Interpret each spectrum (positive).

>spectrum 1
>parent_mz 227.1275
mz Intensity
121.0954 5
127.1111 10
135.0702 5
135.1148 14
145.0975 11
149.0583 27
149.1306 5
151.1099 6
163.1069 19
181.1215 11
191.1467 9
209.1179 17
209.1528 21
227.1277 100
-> The ion is C12H19O4+. Observed at 189 s.

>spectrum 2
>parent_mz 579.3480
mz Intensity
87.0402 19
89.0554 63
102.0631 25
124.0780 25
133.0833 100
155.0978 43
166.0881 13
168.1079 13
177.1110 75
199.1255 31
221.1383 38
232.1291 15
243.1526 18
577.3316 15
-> Ion formula probably C32H51O9+. This ion alone may not settle the call. Some main peaks are unassigned, so the spectrum may be mixed. Observed at 190 s.

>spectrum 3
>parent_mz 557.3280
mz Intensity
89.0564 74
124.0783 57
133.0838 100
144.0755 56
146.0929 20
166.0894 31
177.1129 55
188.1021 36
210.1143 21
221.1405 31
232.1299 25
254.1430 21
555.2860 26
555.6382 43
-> Ion formula probably C28H49N2O7S+. This ion alone may not settle the call. (p = 0.79). Observed at 190 s.
Peak formulas, by exact mass: 166.0894: C6H16NO2S+; 210.1143: C8H20NO3S+; 232.1299: C14H18NO2+

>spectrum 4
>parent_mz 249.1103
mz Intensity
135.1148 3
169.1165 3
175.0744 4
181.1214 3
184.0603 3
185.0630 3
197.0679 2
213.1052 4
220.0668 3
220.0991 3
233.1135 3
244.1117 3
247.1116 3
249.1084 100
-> Ion formula probably C12H18NaO4+. This ion alone may not settle the call. Observed at 189 s.

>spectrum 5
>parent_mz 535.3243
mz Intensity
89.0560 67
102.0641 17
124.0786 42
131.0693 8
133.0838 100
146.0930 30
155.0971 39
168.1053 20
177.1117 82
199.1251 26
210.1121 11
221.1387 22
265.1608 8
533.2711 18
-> Low-mass fragments fit 102.0641 C3H8N3O+. Observed at 188 s.

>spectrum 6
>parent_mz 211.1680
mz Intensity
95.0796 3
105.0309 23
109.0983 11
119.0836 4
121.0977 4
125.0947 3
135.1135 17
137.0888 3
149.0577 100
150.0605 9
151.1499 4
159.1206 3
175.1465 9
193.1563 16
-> Ion formula probably C13H23O2+. Some main peaks are unassigned, so the spectrum may be mixed. Observed at 188 s.

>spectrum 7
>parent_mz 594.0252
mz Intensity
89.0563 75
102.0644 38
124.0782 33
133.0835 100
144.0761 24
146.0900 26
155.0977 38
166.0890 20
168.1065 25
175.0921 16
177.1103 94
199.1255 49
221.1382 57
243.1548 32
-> Low-mass fragments fit 146.0900 C5H12N3O2+. Observed at 191 s.

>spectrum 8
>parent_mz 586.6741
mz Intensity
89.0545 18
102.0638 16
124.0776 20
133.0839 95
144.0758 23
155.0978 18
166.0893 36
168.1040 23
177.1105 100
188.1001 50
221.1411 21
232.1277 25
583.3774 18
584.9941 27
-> Low-mass fragments fit 102.0638 C3H8N3O+. Observed at 190 s.

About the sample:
Sample origin: Homo sapiens
Mass spectrometer: maXis
Clinical group: healthy
Material: skin
Dataset: DrugMetabolism
